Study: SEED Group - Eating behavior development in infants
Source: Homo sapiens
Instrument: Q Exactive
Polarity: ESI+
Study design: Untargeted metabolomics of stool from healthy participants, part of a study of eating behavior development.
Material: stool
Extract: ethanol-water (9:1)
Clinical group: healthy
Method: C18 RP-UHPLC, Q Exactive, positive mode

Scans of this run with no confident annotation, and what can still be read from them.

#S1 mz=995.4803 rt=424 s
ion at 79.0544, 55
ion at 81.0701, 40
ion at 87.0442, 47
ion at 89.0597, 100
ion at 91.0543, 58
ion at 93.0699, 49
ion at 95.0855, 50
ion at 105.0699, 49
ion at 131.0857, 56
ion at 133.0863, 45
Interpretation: Fragments with one fitting formula: 131.0857 C10H11+, 105.0699 C8H9+, 95.0855 C7H11+, 93.0699 C7H9+, 91.0543 C7H7+, 89.0597 C4H9O2+, 87.0442 C4H7O2+, 81.0701 C6H9+, 79.0544 C6H7+. No formula scored well. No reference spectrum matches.

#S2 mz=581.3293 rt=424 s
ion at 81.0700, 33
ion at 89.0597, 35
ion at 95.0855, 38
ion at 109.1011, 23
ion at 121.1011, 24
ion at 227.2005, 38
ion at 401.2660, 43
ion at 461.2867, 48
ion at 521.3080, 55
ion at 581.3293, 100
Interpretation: Tentative composition C29H50NaO10+. This ion alone may not settle the call.
Annotated peaks: 81.0700 = C6H9+ | 89.0597 = C4H9O2+ | 95.0855 = C7H11+ | 109.1011 = C8H13+ | 121.1011 = C9H13+ | 227.2005 = C14H27O2+ | 401.2660 = C23H38NaO4+ | 461.2867 = C25H42NaO6+ | 521.3080 = C27H46NaO8+ (C2H4O2 lost) | 581.3293 = C29H50NaO10+ precursor

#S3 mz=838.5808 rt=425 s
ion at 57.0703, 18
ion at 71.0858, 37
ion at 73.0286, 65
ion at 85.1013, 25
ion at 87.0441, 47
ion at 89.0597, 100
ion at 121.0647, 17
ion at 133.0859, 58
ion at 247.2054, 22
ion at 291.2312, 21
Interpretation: Fragments with one fitting formula: 121.0647 C8H9O+, 89.0597 C4H9O2+, 87.0441 C4H7O2+, 85.1013 C6H13+, 73.0286 C3H5O2+, 71.0858 C5H11+, 57.0703 C4H9+. No formula scored well. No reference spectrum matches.

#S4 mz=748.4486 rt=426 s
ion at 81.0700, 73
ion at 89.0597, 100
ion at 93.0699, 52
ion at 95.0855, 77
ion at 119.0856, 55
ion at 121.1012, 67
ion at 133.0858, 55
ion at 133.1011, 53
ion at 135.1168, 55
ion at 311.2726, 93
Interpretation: Fragments with one fitting formula: 135.1168 C10H15+, 121.1012 C9H13+, 119.0856 C9H11+, 95.0855 C7H11+, 93.0699 C7H9+, 89.0597 C4H9O2+, 81.0700 C6H9+. Candidate ion formulas, none certain: C37H66NO14+ (100% of fragment height). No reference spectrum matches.

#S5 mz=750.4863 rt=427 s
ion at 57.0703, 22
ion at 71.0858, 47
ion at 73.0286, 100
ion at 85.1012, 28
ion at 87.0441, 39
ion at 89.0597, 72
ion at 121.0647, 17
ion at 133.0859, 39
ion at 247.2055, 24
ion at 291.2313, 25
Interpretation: Fragments with one fitting formula: 121.0647 C8H9O+, 89.0597 C4H9O2+, 87.0441 C4H7O2+, 85.1012 C6H13+, 73.0286 C3H5O2+, 71.0858 C5H11+, 57.0703 C4H9+. No formula scored well. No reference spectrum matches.

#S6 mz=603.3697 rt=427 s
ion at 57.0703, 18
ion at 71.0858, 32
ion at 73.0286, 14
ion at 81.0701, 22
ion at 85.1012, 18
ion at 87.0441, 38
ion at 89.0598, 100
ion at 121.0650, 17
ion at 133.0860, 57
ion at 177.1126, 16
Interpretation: Likely formula C29H56O11 ([M+Na]+, ion C29H56NaO11+). This ion alone may not settle the call.
Annotated peaks: 57.0703 = C4H9+ | 71.0858 = C5H11+ | 73.0286 = C3H5O2+ | 81.0701 = C6H9+ | 85.1012 = C6H13+ | 87.0441 = C4H7O2+ | 89.0598 = C4H9O2+ | 121.0650 = C8H9O+ | 177.1126 = C8H17O4+

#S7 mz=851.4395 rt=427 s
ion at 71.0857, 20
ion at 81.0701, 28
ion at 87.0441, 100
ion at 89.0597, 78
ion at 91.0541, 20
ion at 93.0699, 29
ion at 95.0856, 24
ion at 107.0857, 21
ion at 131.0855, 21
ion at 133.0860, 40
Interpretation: Fragments with one fitting formula: 131.0855 C10H11+, 107.0857 C8H11+, 95.0856 C7H11+, 93.0699 C7H9+, 91.0541 C7H7+, 89.0597 C4H9O2+, 87.0441 C4H7O2+, 81.0701 C6H9+, 71.0857 C5H11+. No formula scored well. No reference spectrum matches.

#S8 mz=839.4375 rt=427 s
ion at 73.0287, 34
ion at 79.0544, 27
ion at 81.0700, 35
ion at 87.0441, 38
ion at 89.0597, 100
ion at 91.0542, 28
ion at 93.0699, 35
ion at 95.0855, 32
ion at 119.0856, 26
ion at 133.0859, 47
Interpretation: Fragments with one fitting formula: 119.0856 C9H11+, 95.0855 C7H11+, 93.0699 C7H9+, 91.0542 C7H7+, 89.0597 C4H9O2+, 87.0441 C4H7O2+, 81.0700 C6H9+, 79.0544 C6H7+, 73.0287 C3H5O2+. No formula scored well. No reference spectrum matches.

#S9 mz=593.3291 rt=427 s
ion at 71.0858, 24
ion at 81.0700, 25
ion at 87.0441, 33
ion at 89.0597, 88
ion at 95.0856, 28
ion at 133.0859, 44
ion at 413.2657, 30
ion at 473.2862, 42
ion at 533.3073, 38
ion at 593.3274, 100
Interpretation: Mass differences fit C2H4O2 to 533.3073, C6H12O6 to 413.2657. Fragments with one fitting formula: 95.0856 C7H11+, 89.0597 C4H9O2+, 87.0441 C4H7O2+, 81.0700 C6H9+, 71.0858 C5H11+. Candidate ion formulas, none certain: C30H50NaO10+ (100% of fragment height). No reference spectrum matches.

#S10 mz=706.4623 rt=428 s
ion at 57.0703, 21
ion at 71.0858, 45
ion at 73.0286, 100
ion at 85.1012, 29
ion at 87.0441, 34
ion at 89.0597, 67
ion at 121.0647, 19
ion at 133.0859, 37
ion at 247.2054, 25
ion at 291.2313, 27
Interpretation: Fragments with one fitting formula: 121.0647 C8H9O+, 89.0597 C4H9O2+, 87.0441 C4H7O2+, 85.1012 C6H13+, 73.0286 C3H5O2+, 71.0858 C5H11+, 57.0703 C4H9+. Candidate ion formulas, none certain: C38H64N3O9+ (100% of fragment height); C36H69NO10P+ (100% of fragment height). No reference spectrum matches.

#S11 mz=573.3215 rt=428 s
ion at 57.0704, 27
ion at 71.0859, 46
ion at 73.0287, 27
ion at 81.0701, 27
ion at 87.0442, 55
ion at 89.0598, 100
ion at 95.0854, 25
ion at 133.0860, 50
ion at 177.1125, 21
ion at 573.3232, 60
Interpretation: Fragments with one fitting formula: 95.0854 C7H11+, 89.0598 C4H9O2+, 87.0442 C4H7O2+, 81.0701 C6H9+, 73.0287 C3H5O2+, 71.0859 C5H11+, 57.0704 C4H9+. Candidate ion formulas, none certain: C24H49N2O13+ (100% of fragment height). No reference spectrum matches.

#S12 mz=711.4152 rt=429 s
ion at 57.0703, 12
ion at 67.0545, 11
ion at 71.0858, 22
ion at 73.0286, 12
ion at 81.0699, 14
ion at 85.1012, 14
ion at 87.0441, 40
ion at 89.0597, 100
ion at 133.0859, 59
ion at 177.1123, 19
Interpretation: Candidate ion formulas, none certain: C34H63O15+ (100% of fragment height). Top candidate: [M+H]+ of C34H62O15. Under C34H63O15+: fragment formulas: 177.1123 C8H17O4+, 89.0597 C4H9O2+, 87.0441 C4H7O2+, 85.1012 C6H13+, 81.0699 C6H9+, 73.0286 C3H5O2+, 71.0858 C5H11+, 67.0545 C5H7+, 57.0703 C4H9+. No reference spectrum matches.

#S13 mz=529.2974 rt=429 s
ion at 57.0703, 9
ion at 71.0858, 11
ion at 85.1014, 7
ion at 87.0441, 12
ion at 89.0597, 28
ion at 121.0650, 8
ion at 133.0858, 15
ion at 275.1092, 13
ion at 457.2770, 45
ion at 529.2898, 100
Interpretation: Fragments with one fitting formula: 121.0650 C8H9O+, 89.0597 C4H9O2+, 87.0441 C4H7O2+, 85.1014 C6H13+, 71.0858 C5H11+, 57.0703 C4H9+. Candidate ion formulas, none certain: C25H46NaO10+ (96% of fragment height). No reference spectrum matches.

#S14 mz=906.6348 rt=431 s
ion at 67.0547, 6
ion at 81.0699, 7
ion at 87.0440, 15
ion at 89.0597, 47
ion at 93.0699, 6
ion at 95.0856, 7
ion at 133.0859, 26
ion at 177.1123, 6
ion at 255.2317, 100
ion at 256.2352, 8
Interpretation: Likely formula C44H88O17 ([M+NH4]+, ion C44H92NO17+).
Possible structures for C44H88O17 [M+NH4]+ (probability): CCCCCCCCCCCCCC(=O)OCCOCCOCCOCCOCCOCCOCCOCCOCCOCCOCCOCCOCCOCCOCCO 44% | none of these 56%
Annotated peaks: 67.0547 = C5H7+ | 81.0699 = C6H9+ | 87.0440 = C4H7O2+ | 89.0597 = C4H9O2+ | 93.0699 = C7H9+ | 95.0856 = C7H11+ | 177.1123 = C8H17O4+ | 255.2317 = C16H31O2+

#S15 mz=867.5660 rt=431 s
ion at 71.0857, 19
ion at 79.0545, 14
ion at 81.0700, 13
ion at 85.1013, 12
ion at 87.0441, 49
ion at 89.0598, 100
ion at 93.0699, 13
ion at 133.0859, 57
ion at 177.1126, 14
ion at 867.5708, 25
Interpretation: Tentatively CCCCCCCCCCCCCC(=O)OCCOCCOCCOCCOCCOCCOCCOCCOCCOCCOCCOCCOCCOCCO or a related isomer (C42H84O16, [M+Na]+). This ion alone may not settle the call.
Annotated peaks: 71.0857 = C5H11+ | 79.0545 = C6H7+ | 81.0700 = C6H9+ | 85.1013 = C6H13+ | 87.0441 = C4H7O2+ | 89.0598 = C4H9O2+ | 93.0699 = C7H9+ | 177.1126 = C8H17O4+ | 867.5708 = C42H84NaO16+ precursor
